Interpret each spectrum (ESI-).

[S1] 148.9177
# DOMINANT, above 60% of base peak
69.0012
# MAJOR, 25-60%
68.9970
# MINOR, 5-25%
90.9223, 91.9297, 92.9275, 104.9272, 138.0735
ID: Reads as inorganic or metal-containing ion. This scan alone may not settle the call. It comes off at 438 s. CE 21.5.

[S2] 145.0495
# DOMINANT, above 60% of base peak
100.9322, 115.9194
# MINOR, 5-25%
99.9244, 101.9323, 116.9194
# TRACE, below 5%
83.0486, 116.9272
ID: Reads as inorganic or metal-containing ion. The spectrum may be mixed. It comes off at 439 s. CE 21.5.

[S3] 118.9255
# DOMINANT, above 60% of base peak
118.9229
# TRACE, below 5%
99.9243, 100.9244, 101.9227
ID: Reads as inorganic or metal-containing ion. It comes off at 439 s. CE 21.5.

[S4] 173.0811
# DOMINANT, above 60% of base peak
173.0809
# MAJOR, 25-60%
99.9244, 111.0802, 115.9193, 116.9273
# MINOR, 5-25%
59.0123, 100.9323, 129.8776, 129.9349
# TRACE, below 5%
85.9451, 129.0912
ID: Reads as inorganic or metal-containing ion. It comes off at 439 s. CE 21.5.

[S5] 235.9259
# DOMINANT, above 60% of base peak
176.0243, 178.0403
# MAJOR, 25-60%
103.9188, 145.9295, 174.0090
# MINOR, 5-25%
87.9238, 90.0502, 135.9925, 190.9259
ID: Reads as inorganic or metal-containing ion. It comes off at 440 s. CE 21.5.

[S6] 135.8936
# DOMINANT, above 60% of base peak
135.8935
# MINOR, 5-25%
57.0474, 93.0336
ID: Reads as inorganic or metal-containing ion. This scan alone may not settle the call. It comes off at 440 s. CE 21.5.

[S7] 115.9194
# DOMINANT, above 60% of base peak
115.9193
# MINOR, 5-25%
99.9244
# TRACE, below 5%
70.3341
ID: Reads as inorganic or metal-containing ion. This scan alone may not settle the call. It comes off at 441 s. CE 21.5.

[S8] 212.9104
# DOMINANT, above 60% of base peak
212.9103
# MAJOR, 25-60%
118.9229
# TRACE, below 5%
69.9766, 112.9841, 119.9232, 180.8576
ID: Reads as inorganic or metal-containing ion. It comes off at 441 s. CE 21.5.

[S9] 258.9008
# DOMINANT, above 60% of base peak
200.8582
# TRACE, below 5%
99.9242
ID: Reads as inorganic or metal-containing ion. This scan alone may not settle the call. It comes off at 441 s. CE 21.5.

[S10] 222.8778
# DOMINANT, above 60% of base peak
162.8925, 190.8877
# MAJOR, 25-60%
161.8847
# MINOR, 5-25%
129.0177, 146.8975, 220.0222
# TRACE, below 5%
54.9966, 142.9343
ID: Reads as inorganic or metal-containing ion. It comes off at 441 s. CE 21.5.

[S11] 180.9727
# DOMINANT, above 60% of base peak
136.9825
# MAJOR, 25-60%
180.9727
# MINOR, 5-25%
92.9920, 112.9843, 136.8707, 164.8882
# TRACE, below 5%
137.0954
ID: Reads as inorganic or metal-containing ion. It comes off at 441 s. CE 21.5.

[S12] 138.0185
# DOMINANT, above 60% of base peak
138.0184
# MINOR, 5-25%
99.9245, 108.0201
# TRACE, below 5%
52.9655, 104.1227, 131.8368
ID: Reads as inorganic or metal-containing ion. This scan alone may not settle the call. It comes off at 441 s. CE 21.5.

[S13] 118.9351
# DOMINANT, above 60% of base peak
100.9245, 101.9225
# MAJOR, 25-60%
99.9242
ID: Reads as inorganic or metal-containing ion. This scan alone may not settle the call. The spectrum may be mixed. It comes off at 442 s. CE 21.5.

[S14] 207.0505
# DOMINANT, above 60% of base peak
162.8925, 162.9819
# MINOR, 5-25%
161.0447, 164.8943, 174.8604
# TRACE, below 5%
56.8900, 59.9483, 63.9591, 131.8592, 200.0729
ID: Reads as inorganic or metal-containing ion. The spectrum may be mixed. It comes off at 442 s. CE 21.5.

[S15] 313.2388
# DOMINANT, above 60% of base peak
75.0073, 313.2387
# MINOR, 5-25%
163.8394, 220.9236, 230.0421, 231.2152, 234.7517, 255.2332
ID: Likely formula C18H34O4 ([M-H]-, ion C18H33O4-). It comes off at 442 s. CE 21.5.

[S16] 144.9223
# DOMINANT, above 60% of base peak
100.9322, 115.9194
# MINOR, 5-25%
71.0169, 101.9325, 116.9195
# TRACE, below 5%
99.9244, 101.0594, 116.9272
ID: Reads as inorganic or metal-containing ion. It comes off at 442 s. CE 21.5.

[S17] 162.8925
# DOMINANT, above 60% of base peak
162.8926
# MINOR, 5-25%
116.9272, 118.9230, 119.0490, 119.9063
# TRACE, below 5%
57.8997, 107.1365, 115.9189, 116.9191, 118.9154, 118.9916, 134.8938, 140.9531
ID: Reads as inorganic or metal-containing ion. It comes off at 442 s. CE 21.5.

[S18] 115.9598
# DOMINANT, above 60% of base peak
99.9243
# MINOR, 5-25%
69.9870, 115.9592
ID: Reads as inorganic or metal-containing ion. This scan alone may not settle the call. The spectrum may be mixed. It comes off at 443 s. CE 21.5.

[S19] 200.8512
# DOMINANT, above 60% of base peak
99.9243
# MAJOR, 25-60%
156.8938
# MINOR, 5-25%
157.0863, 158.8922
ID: Reads as inorganic or metal-containing ion. This scan alone may not settle the call. The spectrum may be mixed. It comes off at 443 s. CE 21.5.

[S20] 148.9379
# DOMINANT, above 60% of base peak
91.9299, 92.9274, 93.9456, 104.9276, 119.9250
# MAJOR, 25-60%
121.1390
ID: Reads as inorganic or metal-containing ion. The spectrum may be mixed. It comes off at 443 s. CE 21.5.

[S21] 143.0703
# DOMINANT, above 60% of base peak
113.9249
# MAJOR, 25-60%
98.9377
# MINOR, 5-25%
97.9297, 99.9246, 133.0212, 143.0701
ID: Reads as inorganic or metal-containing ion. The spectrum may be mixed. It comes off at 445 s. CE 21.5.

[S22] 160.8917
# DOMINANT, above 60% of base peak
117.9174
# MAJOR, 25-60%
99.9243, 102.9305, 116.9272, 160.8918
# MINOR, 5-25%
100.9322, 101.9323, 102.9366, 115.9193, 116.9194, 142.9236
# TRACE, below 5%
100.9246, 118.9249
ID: Reads as inorganic or metal-containing ion. The spectrum may be mixed. It comes off at 446 s. CE 21.5.

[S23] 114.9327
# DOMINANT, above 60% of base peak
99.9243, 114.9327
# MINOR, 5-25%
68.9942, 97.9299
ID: Reads as inorganic or metal-containing ion. This scan alone may not settle the call. It comes off at 447 s. CE 21.5.

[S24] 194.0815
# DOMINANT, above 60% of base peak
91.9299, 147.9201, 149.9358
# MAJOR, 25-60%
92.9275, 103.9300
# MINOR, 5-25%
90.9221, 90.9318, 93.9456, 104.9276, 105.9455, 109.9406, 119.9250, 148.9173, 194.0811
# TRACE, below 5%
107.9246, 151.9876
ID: Reads as inorganic or metal-containing ion. The spectrum may be mixed. It comes off at 448 s. CE 21.5.

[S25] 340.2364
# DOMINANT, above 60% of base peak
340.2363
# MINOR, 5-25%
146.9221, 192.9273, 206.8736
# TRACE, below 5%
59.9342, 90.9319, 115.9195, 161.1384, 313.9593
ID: Ion formula C23H31O2-; adduct and structure open. What was isolated is the M+1 isotope of that ion. The spectrum may be mixed. It comes off at 449 s. CE 21.5.

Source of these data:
Source: Solanum lycopersicum
Mass spectrometer: Thermo Q Exactive Plus Orbitrap
Strain: Moneymaker
Material: roots
Extract: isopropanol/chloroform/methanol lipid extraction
Method: C30 reversed phase, negative mode
Treatment: control (no waterlogging)
Run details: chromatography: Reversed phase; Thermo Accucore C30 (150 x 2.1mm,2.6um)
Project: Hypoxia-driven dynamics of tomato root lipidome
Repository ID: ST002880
